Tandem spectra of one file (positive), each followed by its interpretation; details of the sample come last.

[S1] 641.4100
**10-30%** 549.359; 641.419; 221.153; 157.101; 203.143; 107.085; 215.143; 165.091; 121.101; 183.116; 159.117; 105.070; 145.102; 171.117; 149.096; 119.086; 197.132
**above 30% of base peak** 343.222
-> By mass alone: 171.117 C13H15+, 159.117 C12H15+, 157.101 C12H13+, 149.096 C10H13O+, 145.102 C11H13+, 119.086 C9H11+, 107.085 C8H11+, 105.070 C8H9+. RT = 313 s

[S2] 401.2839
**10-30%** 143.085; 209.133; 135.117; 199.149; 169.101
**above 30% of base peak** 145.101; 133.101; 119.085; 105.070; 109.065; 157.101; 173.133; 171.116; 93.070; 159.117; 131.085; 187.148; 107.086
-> Ranked ion formulas (unconfirmed): C29H37O+ (100% of fragment height). Under C29H37O+: peaks explained: 209.133 C16H17+, 199.149 C15H19+, 187.148 C14H19+, 173.133 C13H17+, 171.116 C13H15+, 169.101 C13H13+, 159.117 C12H15+, 157.101 C12H13+, 145.101 C11H13+, 143.085 C11H11+, 135.117 C10H15+, 133.101 C10H13+, 131.085 C10H11+, 119.085 C9H11+, 109.065 C7H9O+, 107.086 C8H11+, 105.070 C8H9+, 93.070 C7H9+. RT = 387 s

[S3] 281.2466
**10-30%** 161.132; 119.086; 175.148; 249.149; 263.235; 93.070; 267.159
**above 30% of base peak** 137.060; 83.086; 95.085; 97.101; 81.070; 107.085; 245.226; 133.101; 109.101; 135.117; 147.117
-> The ion is C18H33O2+. Class: Fatty Acyls. (p = 1.00). RT = 250 s.
Assigned peaks: 245.226 = C18H29+ loss of 2 H2O; 147.117 = C11H15+; 135.117 = C10H15+; 133.101 = C10H13+; 119.086 = C9H11+; 109.101 = C8H13+; 107.085 = C8H11+; 97.101 = C7H13+; 95.085 = C7H11+; 93.070 = C7H9+; 83.086 = C6H11+; 81.070 = C6H9+

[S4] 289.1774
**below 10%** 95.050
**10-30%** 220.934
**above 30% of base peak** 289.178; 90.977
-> The ion is C16H26NaO3+. Another ion of the same compound would help confirm this. RT = 276 s

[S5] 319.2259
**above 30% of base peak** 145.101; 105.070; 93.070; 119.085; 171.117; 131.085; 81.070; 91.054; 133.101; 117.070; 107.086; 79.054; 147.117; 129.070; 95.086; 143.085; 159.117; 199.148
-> Best ion formula, uncertain: C18H32NaO3+. Another ion of the same compound would help confirm this. (p = 0.77). RT = 262 s.
Assigned peaks: 199.148 = C15H19+; 171.117 = C13H15+; 159.117 = C12H15+; 147.117 = C11H15+; 145.101 = C11H13+; 143.085 = C11H11+; 133.101 = C10H13+; 131.085 = C10H11+; 129.070 = C10H9+; 119.085 = C9H11+; 117.070 = C9H9+; 107.086 = C8H11+; 105.070 = C8H9+; 95.086 = C7H11+; 93.070 = C7H9+; 91.054 = C7H7+; 81.070 = C6H9+; 79.054 = C6H7+

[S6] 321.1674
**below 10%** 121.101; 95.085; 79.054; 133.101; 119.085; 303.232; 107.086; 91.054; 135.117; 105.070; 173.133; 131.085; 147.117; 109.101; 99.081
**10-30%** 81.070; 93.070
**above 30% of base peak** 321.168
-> Likely formula C16H26O5 ([M+Na]+, ion C16H26NaO5+). A better scan would help confirm this. (p = 0.85). RT = 251 s.
Assigned peaks: 321.168 = C16H26NaO5+ precursor; 173.133 = C13H17+; 147.117 = C11H15+; 135.117 = C10H15+; 133.101 = C10H13+; 131.085 = C10H11+; 119.085 = C9H11+; 109.101 = C8H13+; 107.086 = C8H11+; 105.070 = C8H9+; 99.081 = C6H11O+; 95.085 = C7H11+; 93.070 = C7H9+; 91.054 = C7H7+; 81.070 = C6H9+; 79.054 = C6H7+
Candidates for C16H26O5 [M+Na]+, with the chance of each: CC1CCC2C(C)C(O)OC3OC4(C)CCC1C32COO4, p=0.08; Artemether, COC1OC2OC3(C)CCC4C(C)CCC(C1C)C24OO3, p=0.05; something else, p=0.87

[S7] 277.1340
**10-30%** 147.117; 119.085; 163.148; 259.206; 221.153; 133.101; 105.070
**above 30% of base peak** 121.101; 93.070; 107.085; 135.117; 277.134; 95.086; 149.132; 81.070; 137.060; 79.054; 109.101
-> By mass alone: 163.148 C12H19+, 149.132 C11H17+, 147.117 C11H15+, 135.117 C10H15+, 133.101 C10H13+, 119.085 C9H11+, 109.101 C8H13+, 107.085 C8H11+, 105.070 C8H9+, 95.086 C7H11+, 93.070 C7H9+, 81.070 C6H9+, 79.054 C6H7+. Ranked ion formulas (unconfirmed): C18H17N2O+ (79% of fragment height). RT = 283 s

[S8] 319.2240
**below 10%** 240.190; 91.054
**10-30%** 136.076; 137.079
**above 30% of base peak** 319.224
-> The ion is C18H32NaO3+. Another ion of the same compound would help confirm this. RT = 335 s

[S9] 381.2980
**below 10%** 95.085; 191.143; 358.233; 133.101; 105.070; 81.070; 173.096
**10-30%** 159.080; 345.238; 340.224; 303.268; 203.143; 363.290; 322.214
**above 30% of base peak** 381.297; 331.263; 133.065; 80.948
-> By mass alone: 133.101 C10H13+, 105.070 C8H9+, 95.085 C7H11+, 81.070 C6H9+. RT = 340 s

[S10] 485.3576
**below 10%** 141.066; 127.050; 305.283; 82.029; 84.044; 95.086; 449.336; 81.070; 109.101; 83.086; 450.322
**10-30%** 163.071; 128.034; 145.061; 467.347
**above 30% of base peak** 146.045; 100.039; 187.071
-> Best ion formula, uncertain: C26H49N2O6+. (p = 0.70). RT = 351 s.
Assigned peaks: 467.347 = C26H47N2O5+ loss of H2O; 449.336 = C26H45N2O4+ loss of 2 H2O; 305.283 = C21H37O+; 187.071 = C7H11N2O4+; 163.071 = C5H11N2O4+; 146.045 = C5H8NO4+; 145.061 = C5H9N2O3+; 141.066 = C6H9N2O2+; 128.034 = C5H6NO3+; 127.050 = C5H7N2O2+; 100.039 = C4H6NO2+; 95.086 = C7H11+; 84.044 = C4H6NO+; 82.029 = C4H4NO+; 81.070 = C6H9+

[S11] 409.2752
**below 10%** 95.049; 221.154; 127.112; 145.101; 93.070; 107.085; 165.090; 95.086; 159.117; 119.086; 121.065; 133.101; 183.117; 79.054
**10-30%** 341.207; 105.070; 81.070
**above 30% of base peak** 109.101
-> By mass alone: 145.101 C11H13+, 127.112 C8H15O+, 109.101 C8H13+, 107.085 C8H11+, 105.070 C8H9+, 95.086 C7H11+, 95.049 C6H7O+, 93.070 C7H9+, 81.070 C6H9+. Ranked ion formulas (unconfirmed): C27H37O3+ (92% of fragment height). RT = 352 s

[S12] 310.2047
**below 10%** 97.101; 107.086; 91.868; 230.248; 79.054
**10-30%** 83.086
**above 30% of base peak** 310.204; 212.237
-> Ranked ion formulas (unconfirmed): C14H32NO4S+ (91% of fragment height). If right, neutral C14H31NO4S, [M+H]+. Under C14H32NO4S+: fragment formulas: 230.248 C14H32NO+, 212.237 C14H30N+, 107.086 C8H11+, 97.101 C7H13+, 83.086 C6H11+, 79.054 C6H7+. RT = 254 s

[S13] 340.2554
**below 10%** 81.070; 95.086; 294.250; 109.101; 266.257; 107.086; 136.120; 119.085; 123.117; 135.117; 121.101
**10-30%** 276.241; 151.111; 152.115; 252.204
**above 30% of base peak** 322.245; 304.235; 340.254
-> Best ion formula, uncertain: C20H35O4+. What was isolated is the M+1 isotope of that ion. RT = 272 s

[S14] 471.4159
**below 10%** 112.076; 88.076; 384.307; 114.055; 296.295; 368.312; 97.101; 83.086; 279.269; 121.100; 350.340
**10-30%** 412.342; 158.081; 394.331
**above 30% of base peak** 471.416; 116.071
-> Precursor loses C3H9N to 412.342. Ranked ion formulas (unconfirmed): C27H55N2O4+ (90% of fragment height). If right, neutral C27H54N2O4, [M+H]+. Under C27H55N2O4+: fragment formulas: 412.342 C24H46NO4+, 394.331 C24H44NO3+, 296.295 C19H38NO+, 158.081 C7H12NO3+, 116.071 C5H10NO2+, 114.055 C5H8NO2+, 112.076 C6H10NO+, 88.076 C4H10NO+. RT = 307 s

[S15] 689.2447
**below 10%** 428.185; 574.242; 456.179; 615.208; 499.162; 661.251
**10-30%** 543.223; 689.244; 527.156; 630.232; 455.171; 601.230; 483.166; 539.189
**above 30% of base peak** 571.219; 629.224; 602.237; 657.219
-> Precursor loses CH4O to 657.219, C2H4O2 to 629.224. Ranked ion formulas (unconfirmed): C34H41O15+ (96% of fragment height). If right, neutral C34H40O15, [M+H]+. Under C34H41O15+: peaks explained: 661.251 C33H41O14+, 657.219 C33H37O14+, 629.224 C32H37O13+, 615.208 C31H35O13+, 601.230 C31H37O12+, 571.219 C30H35O11+, 543.223 C29H35O10+, 539.189 C29H31O10+, 527.156 C27H27O11+, 499.162 C26H27O10+, 483.166 C26H27O9+, 455.171 C25H27O8+. RT = 343 s

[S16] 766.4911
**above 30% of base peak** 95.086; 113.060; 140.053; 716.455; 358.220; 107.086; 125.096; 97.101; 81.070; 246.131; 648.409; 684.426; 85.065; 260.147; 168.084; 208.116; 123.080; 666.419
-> By mass alone: 125.096 C8H13O+, 123.080 C8H11O+, 113.060 C6H9O2+, 107.086 C8H11+, 97.101 C7H13+, 95.086 C7H11+, 85.065 C5H9O+, 81.070 C6H9+. RT = 404 s

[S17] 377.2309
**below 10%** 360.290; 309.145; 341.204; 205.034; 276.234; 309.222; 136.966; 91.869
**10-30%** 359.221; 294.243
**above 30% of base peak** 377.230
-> Best ion formula, uncertain: C20H34NaO5+. A better scan would help confirm this. RT = 254 s

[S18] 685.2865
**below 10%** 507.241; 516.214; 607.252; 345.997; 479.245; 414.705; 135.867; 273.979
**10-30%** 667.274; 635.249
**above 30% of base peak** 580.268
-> Precursor loses H2O to 667.274. Ranked ion formulas (unconfirmed): C36H45O13+ (82% of fragment height); C37H41N4O9+ (83% of fragment height). If right, neutral C36H44O13, [M+H]+. Under C36H45O13+: assigned ions: 667.274 C36H43O12+, 635.249 C35H39O11+, 607.252 C34H39O10+. RT = 377 s

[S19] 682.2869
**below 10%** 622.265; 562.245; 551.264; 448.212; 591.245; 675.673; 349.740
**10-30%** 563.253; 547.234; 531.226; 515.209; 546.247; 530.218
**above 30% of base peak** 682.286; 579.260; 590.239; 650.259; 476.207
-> Best ion formula, uncertain: C37H40N5O8+. (p = 0.51). RT = 385 s.
Assigned peaks: 682.286 = C37H40N5O8+ precursor; 650.259 = C36H36N5O7+ loss of CH4O; 622.265 = C35H36N5O6+ loss of C2H4O2; 590.239 = C34H32N5O5+ loss of C3H8O3; 579.260 = C34H35N4O5+; 563.253 = C35H35N2O5+

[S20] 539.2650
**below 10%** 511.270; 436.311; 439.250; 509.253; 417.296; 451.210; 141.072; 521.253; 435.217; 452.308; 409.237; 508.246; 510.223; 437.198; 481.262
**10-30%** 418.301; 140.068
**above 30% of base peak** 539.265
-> Precursor loses H2O to 521.253, CO to 511.270, CH2O to 509.253. RT = 314 s

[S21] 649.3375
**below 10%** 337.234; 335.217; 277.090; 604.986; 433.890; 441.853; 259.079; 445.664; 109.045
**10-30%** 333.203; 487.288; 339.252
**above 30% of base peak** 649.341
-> Best ion formula, uncertain: C29H54NaO14+. RT = 258 s.
Assigned peaks: 649.341 = C29H54NaO14+ precursor; 487.288 = C23H44NaO9+; 337.234 = C18H34NaO4+; 333.203 = C18H30NaO4+; 277.090 = C9H18NaO8+; 259.079 = C9H16NaO7+

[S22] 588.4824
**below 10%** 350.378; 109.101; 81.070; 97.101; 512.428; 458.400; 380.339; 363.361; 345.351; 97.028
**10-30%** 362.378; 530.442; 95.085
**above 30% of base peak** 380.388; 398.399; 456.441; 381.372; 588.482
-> Precursor loses C5H8O4 to 456.441. Ranked ion formulas (unconfirmed): C33H66NO7+ (91% of fragment height). Under C33H66NO7+: fragment formulas: 530.442 C30H60NO6+, 458.400 C30H52NO2+, 456.441 C28H58NO3+, 398.399 C25H52NO2+, 381.372 C25H49O2+, 380.388 C25H50NO+, 363.361 C25H47O+, 362.378 C25H48N+, 350.378 C24H48N+, 109.101 C8H13+, 97.101 C7H13+, 97.028 C5H5O2+, 95.085 C7H11+, 81.070 C6H9+. RT = 278 s

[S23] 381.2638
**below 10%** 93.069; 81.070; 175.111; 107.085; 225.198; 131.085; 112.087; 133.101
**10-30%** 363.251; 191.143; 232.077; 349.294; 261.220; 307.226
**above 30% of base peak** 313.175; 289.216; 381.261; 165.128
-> By mass alone: 165.128 C11H17O+, 133.101 C10H13+, 131.085 C10H11+, 112.087 C5H10N3+, 107.085 C8H11+, 93.069 C7H9+, 81.070 C6H9+. RT = 273 s

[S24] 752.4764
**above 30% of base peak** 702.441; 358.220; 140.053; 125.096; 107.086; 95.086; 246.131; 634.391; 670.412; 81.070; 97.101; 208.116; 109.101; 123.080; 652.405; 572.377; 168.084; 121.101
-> By mass alone: 125.096 C8H13O+, 123.080 C8H11O+, 109.101 C8H13+, 107.086 C8H11+, 97.101 C7H13+, 95.086 C7H11+, 81.070 C6H9+. Ranked ion formulas (unconfirmed): C41H70NO9S+ (100% of fragment height). RT = 347 s

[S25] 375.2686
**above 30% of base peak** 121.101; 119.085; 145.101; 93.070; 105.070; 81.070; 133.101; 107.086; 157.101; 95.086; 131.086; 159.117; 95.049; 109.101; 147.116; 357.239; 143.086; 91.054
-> Best ion formula, uncertain: C27H35O+. (p = 0.74). RT = 373 s.
Assigned peaks: 159.117 = C12H15+; 157.101 = C12H13+; 147.116 = C11H15+; 145.101 = C11H13+; 143.086 = C11H11+; 133.101 = C10H13+; 131.086 = C10H11+; 119.085 = C9H11+; 109.101 = C8H13+; 107.086 = C8H11+; 105.070 = C8H9+; 95.086 = C7H11+; 95.049 = C6H7O+; 93.070 = C7H9+; 91.054 = C7H7+; 81.070 = C6H9+
Candidates, with the chance of each: 3-hydroxy-10'-apo-alpha-carotenal, CC(C=CC=O)=CC=CC=C(C)C=CC=C(C)C=CC1C(C)=CC(O)CC1(C)C as [M+H-H2O]+, p=0.13; CC(C=CC=O)=CC=CC=C(C)C=CC=C(C)C=CC1C(C)=CC=CC1(C)C as [M+H]+ (in silico), p=0.09; something else, p=0.78

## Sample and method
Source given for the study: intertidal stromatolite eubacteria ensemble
Mass spectrometer: Q Exactive
Preparation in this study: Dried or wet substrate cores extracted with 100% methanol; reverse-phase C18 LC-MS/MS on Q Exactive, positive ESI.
Material: stromatolite substrate core
Time: day 2
Method: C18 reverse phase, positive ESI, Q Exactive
Core depth: middle
Setting: Middle of pool
Extract: methanol (100%)
Title: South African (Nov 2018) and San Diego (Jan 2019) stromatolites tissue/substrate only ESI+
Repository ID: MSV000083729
